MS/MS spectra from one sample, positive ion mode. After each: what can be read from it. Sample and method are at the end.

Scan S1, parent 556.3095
179.1063 8 C11H15O2+
186.1486 3
211.0960 4 C11H15O4+
257.1890 4 C18H25O+
275.2002 3
285.1837 3
303.1946 25 C19H27O3+
304.1978 2
331.1895 100 C20H27O4+
332.1927 11
Assignment: Best ion formula, uncertain: C28H46NO10+. Estimated probability 0.51. It comes off at 448 s.

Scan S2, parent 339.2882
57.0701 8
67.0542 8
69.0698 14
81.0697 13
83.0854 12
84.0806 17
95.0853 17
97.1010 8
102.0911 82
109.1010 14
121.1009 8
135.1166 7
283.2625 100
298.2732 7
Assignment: By mass alone: 135.1166 C10H15+, 109.1010 C8H13+, 102.0911 C5H12NO+, 97.1010 C7H13+, 95.0853 C7H11+, 84.0806 C5H10N+, 83.0854 C6H11+, 81.0697 C6H9+, 69.0698 C5H9+, 67.0542 C5H7+, 57.0701 C4H9+. Possible markers: 84.0806 (lysine or pipecolate immonium). It comes off at 439 s.

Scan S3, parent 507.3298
72.0807 100
95.0853 9 C7H11+
145.1009 9 C11H13+
147.1166 11 C11H15+
170.0570 8
173.1320 9 C13H17+
184.0728 10 C9H12O4+•
251.1786 12 C19H23+
269.1898 17 C19H25O+
287.1998 59 C19H27O2+
329.2100 22 C21H29O3+
337.2724 19 C21H37O3+
347.2206 29 C21H31O4+
489.3188 18 C29H45O6+ (loss of H2O)
Assignment: Ion C29H47O7+, likely [M+H]+ of C29H46O7; structure open. Estimated probability 0.91. It comes off at 379 s.

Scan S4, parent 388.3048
67.0543 64 C5H7+
69.0698 44 C5H9+
81.0697 80 C6H9+
95.0853 93 C7H11+
97.1010 43 C7H13+
107.0851 41 C8H11+
109.1011 75 C8H13+
135.1169 51 C10H15+
165.0907 43 C10H13O2+
214.1071 100
261.2208 49 C18H29O+
279.2314 58 C18H31O2+
353.2678 78 C21H37O4+ (loss of H2O + NH3)
369.2594 41
Assignment: The ion is C21H42NO5+. Estimated probability 1.00. It comes off at 397 s.

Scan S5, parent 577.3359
57.0701 38 C4H9+
67.0542 16 C5H7+
89.0595 53
95.0490 23 C6H7O+
95.0854 17 C7H11+
133.0857 35
147.1165 36 C11H15+
277.2161 16 C18H29O2+
281.1894 21 C20H25O+
299.1998 100 C20H27O2+
331.2259 30 C21H31O3+
369.1657 19
423.2881 16 C28H39O3+
455.3141 47 C29H43O4+
Assignment: Ion C32H49O9+, likely [M+H]+ of C32H48O9; structure open. Estimated probability 0.85. It comes off at 403 s.
Structure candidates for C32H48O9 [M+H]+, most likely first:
  Oleandrin, COC1CC(OC2CCC3(C)C(CCC4C3CCC3(C)C(C5=CC(=O)OC5)C(OC(C)=O)CC43O)C2)OC(C)C1O 0.30
  not listed 0.70

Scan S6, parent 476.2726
81.0696 5 C6H9+
95.0855 7 C7H11+
107.0853 5 C8H11+
109.1009 7 C8H13+
120.9660 12
163.0387 100 C9H7O3+
173.0960 5 C12H13O+
191.1068 8 C12H15O2+
195.0024 9 C3H9NaO6P+
313.2732 25 C19H37O3+
415.2205 19 C19H37NaO6P+ (loss of C2H7NO)
433.2316 86 C19H39NaO7P+ (loss of C2H5N)
434.2327 9
476.2728 26 precursor
Assignment: A weak lead: LPE 16:0, C21H44NO7P, [M+Na]+. Estimated probability 0.51. It comes off at 386 s.

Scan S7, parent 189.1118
57.0337 17 C3H5O+
57.0701 39 C4H9+
69.0699 15 C5H9+
79.0542 16 C6H7+
81.0698 22 C6H9+
83.0854 15 C6H11+
85.0283 13 C4H5O2+
85.0647 40 C5H9O+
111.0803 12 C7H11O+ (loss of C2H6O3)
127.0751 84 C7H11O2+ (loss of C2H6O2)
149.0232 39
149.0958 100
153.0907 34 C9H13O2+ (loss of 2 H2O)
171.1013 12 C9H15O3+ (loss of H2O)
Assignment: The ion is C9H17O4+. May be an in-source fragment. Estimated probability 0.99. It comes off at 459 s.

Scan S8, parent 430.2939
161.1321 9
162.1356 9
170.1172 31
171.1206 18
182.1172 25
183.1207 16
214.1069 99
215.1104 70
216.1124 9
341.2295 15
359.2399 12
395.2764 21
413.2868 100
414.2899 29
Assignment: Best ion formula, uncertain: C26H40NO4+. Much of the strong signal is not assigned to this ion. It comes off at 670 s.

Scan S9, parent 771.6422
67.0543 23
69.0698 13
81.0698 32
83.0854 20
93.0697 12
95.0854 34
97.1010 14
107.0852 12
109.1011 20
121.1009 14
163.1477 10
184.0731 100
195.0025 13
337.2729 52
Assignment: By mass alone: 163.1477 C12H19+, 109.1011 C8H13+, 107.0852 C8H11+, 97.1010 C7H13+, 95.0854 C7H11+, 93.0697 C7H9+, 83.0854 C6H11+, 81.0698 C6H9+, 69.0698 C5H9+, 67.0543 C5H7+. It comes off at 508 s.

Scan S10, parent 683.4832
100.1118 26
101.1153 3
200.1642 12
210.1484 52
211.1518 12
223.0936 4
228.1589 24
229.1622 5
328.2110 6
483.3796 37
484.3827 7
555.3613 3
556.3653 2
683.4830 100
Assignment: Best ion formula, uncertain: C40H68NaO7+. This ion alone may not settle the call. It comes off at 491 s.

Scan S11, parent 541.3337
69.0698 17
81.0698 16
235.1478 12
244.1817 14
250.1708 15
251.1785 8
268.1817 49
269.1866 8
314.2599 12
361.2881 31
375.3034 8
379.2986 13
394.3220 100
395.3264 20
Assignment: By mass alone: 81.0698 C6H9+, 69.0698 C5H9+. It comes off at 512 s.

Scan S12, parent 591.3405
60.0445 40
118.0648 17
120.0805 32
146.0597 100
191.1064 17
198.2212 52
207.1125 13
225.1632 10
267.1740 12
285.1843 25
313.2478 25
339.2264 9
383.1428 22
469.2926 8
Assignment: By mass alone: 120.0805 C8H10N+, 118.0648 C8H8N+, 60.0445 C2H6NO+. Possible markers: 120.0805 (phenylalanine immonium). Candidate ion formulas, none certain: C35H47N2O6+, score 0.08. It comes off at 364 s.

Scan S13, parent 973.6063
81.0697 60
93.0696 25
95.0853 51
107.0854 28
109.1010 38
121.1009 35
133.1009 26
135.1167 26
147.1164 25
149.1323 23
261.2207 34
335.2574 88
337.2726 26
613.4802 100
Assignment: By mass alone: 149.1323 C11H17+, 147.1164 C11H15+, 135.1167 C10H15+, 133.1009 C10H13+, 109.1010 C8H13+, 107.0854 C8H11+, 95.0853 C7H11+, 93.0696 C7H9+, 81.0697 C6H9+. It comes off at 425 s.

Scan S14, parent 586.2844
179.1064 5 C11H15O2+
199.1689 5 C12H23O2+
245.1532 3
273.1478 33 C17H21O3+
301.1426 100 C18H21O4+
302.1463 8
315.1580 4 C19H23O4+
333.1687 5 C19H25O5+
361.1634 65 C20H25O6+
362.1675 6
Assignment: Ion C28H44NO12+, likely [M+NH4]+ of C28H40O12; structure open. Estimated probability 0.78. It comes off at 358 s.

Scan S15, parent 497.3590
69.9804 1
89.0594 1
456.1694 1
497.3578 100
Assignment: The ion is C30H50NaO4+. This ion alone may not settle the call. It comes off at 476 s.

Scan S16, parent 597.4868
67.0543 24 C5H7+
69.0699 10 C5H9+
81.0698 32 C6H9+
93.0697 15 C7H9+
95.0854 32 C7H11+
107.0853 11 C8H11+
109.1010 18 C8H13+
121.1010 14
133.1010 12 C10H13+
135.1166 13 C10H15+
149.1323 9 C11H17+
200.1642 31
541.4611 10 C36H61O3+ (loss of C3H4O)
597.4868 100 precursor
Assignment: Best ion formula, uncertain: C39H65O4+. It comes off at 507 s.

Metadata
Organism or sample type: Alternaria
Instrument: Q Exactive
Preparation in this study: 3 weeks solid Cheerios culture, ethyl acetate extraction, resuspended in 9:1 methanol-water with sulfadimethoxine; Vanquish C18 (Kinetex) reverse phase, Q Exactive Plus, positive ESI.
Material: fungal culture extract
Method: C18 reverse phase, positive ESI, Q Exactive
Extract: ethyl acetate
Time: 3 weeks
Dataset: Chemical and Genetic Fungal Diversity
MassIVE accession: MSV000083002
